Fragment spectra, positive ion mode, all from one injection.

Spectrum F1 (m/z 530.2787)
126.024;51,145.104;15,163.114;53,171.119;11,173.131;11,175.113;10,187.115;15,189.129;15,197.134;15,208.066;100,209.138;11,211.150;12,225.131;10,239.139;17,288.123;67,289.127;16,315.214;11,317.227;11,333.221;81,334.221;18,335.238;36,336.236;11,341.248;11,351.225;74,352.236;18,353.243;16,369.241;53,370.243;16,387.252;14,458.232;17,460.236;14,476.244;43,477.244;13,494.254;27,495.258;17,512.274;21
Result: Likely formula C26H43NO8S ([M+H]+, ion C26H44NO8S+). (p = 0.89). RT 204 s.
Peak formulas, by exact mass: 494.254 C26H40NO6S+ | 476.244 C26H38NO5S+ | 460.236 C22H38NO7S+ | 458.232 C26H36NO4S+ | 369.241 C24H33O3+ | 352.236 C16H34NO7+ | 208.066 C7H14NO4S+ | 187.115 C10H19OS+ | 175.113 C12H15O+ | 173.131 C13H17+ | 171.119 C10H19S+ | 163.114 C8H19OS+ | 145.104 C8H17S+ | 126.024 C2H8NO3S+
Chance of each structure for C26H43NO8S [M+H]+: CC(C=CC(=O)NCCS(=O)(=O)O)C1CCC2C3C(O)C(O)C4CC(O)CCC4(C)C3CC(O)C12C 10% | something else 90%

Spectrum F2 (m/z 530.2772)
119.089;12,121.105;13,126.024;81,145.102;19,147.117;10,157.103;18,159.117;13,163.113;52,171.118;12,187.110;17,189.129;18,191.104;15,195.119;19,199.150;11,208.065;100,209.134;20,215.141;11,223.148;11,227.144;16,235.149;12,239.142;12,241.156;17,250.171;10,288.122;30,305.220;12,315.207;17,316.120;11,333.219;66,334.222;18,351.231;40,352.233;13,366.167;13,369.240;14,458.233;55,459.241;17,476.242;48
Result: Likely formula C26H43NO8S ([M+H]+, ion C26H44NO8S+). Likely class: Steroids and steroid derivatives. (p = 0.85). RT 195 s.
Peak formulas, by exact mass: 476.242 C26H38NO5S+ | 459.241 C23H39O7S+ | 458.233 C26H36NO4S+ | 369.240 C24H33O3+ | 333.219 C24H29O+ | 316.120 C14H22NO5S+ | 288.122 C16H18NO4+ | 241.156 C17H21O+ | 239.142 C17H19O+ | 223.148 C17H19+ | 215.141 C15H19O+ | 208.065 C7H14NO4S+ | 187.110 C13H15O+ | 171.118 C13H15+ | 163.113 C11H15O+ | 159.117 C12H15+ | 157.103 C9H17S+ | 147.117 C11H15+ | 145.102 C11H13+ | 119.089 C6H15S+

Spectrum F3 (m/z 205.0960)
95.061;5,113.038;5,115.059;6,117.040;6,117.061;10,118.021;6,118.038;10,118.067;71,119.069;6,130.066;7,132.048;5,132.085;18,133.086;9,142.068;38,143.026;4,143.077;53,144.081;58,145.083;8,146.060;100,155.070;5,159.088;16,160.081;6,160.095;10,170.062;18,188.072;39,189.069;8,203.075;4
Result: Likely formula C11H12N2O2 ([M+H]+, ion C11H13N2O2+). A better scan would help confirm this. (p = 0.87). RT 65 s.
Peak formulas, by exact mass: 188.072 C11H10NO2+ | 146.060 C9H8NO+ | 144.081 C10H10N+ | 130.066 C9H8N+ | 118.067 C8H8N+ | 113.038 C9H5+ | 95.061 C5H7N2+

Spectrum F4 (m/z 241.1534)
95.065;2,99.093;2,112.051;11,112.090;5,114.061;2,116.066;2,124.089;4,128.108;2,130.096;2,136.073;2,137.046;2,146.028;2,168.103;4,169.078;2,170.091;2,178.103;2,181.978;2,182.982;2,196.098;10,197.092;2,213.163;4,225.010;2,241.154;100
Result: The ion is C12H21N2O3+. A better scan would help confirm this. (p = 0.92). RT 19 s.
Peak formulas, by exact mass: 241.154 C12H21N2O3+ (precursor) | 197.092 C9H13N2O3+ | 196.098 C10H14NO3+ | 168.103 C9H14NO2+ | 128.108 C7H14NO+ | 99.093 C5H11N2+

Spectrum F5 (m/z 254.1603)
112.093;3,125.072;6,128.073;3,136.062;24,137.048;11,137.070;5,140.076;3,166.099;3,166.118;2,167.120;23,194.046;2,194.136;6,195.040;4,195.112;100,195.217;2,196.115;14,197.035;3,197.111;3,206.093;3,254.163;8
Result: [M+H]+ of C11H19N5O2; a weak lead is Verpacamide A, NC(N)=NCCCC1NC(=O)C2CCCN2C1=O or something close to it. A better scan would help confirm this. (p = 0.57). RT 29 s.
Peak formulas, by exact mass: 254.163 C11H20N5O2+ (precursor) | 195.112 C10H15N2O2+ | 136.062 C5H6N5+ | 125.072 C6H9N2O+
Chance of each structure for C11H19N5O2 [M+H]+: Verpacamide A, NC(N)=NCCCC1NC(=O)C2CCCN2C1=O 57% | something else 43%

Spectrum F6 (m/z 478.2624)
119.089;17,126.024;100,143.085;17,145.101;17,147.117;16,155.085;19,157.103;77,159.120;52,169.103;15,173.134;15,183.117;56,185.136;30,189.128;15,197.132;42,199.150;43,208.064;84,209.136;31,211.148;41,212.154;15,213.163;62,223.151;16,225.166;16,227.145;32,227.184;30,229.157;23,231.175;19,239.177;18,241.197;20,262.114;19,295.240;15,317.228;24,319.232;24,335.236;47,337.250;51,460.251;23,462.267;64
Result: Likely formula C26H43NO7S ([M+H-2H2O]+, ion C26H40NO5S+). Likely class: Steroids and steroid derivatives. (p = 0.72). RT 219 s.
Peak formulas, by exact mass: 460.251 C26H38NO4S+ | 337.250 C24H33O+ | 335.236 C24H31O+ | 319.232 C17H35O3S+ | 295.240 C22H31+ | 262.114 C11H20NO4S+ | 239.177 C18H23+ | 231.175 C16H23O+ | 229.157 C16H21O+ | 227.184 C14H27S+ | 213.163 C16H21+ | 211.148 C16H19+ | 209.136 C13H21S+ | 208.064 C7H14NO4S+ | 197.132 C15H17+ | 189.128 C13H17O+ | 185.136 C11H21S+ | 183.117 C14H15+ | 159.120 C9H19S+ | 157.103 C9H17S+ | 155.085 C12H11+ | 147.117 C11H15+ | 145.101 C11H13+ | 143.085 C11H11+ | 119.089 C6H15S+

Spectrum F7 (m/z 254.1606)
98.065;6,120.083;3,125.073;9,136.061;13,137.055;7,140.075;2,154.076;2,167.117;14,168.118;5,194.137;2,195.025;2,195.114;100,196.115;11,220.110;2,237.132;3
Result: [M+H]+ of C11H19N5O2; a weak lead is Verpacamide A, NC(N)=NCCCC1NC(=O)C2CCCN2C1=O or something close to it. A better scan would help confirm this. (p = 0.57). RT 32 s.
Peak formulas, by exact mass: 195.114 C10H15N2O2+ | 167.117 C9H15N2O+ | 136.061 C5H6N5+ | 125.073 C6H9N2O+
Chance of each structure for C11H19N5O2 [M+H]+: Verpacamide A, NC(N)=NCCCC1NC(=O)C2CCCN2C1=O 57% | something else 43%

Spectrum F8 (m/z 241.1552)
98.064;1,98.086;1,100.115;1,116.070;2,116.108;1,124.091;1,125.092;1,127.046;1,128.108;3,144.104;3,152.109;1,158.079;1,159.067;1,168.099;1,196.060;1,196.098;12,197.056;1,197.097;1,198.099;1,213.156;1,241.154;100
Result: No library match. Ranked ion formulas (unconfirmed): C12H21N2O3+ 0.14. Neutral losses: C2H7N to 196.098. Low-mass fragments fit 144.104 C7H14NO2+, 116.070 C5H10NO2+. RT 24 s.

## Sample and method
Source given for the study: animalia
Acquired on: maXis
Preparation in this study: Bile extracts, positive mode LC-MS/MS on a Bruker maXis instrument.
Material: bile
Method: positive mode LC-MS/MS, maXis
Dataset: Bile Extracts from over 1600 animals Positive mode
Tags: Bile Acids, Animals, Bile Salts
Accession: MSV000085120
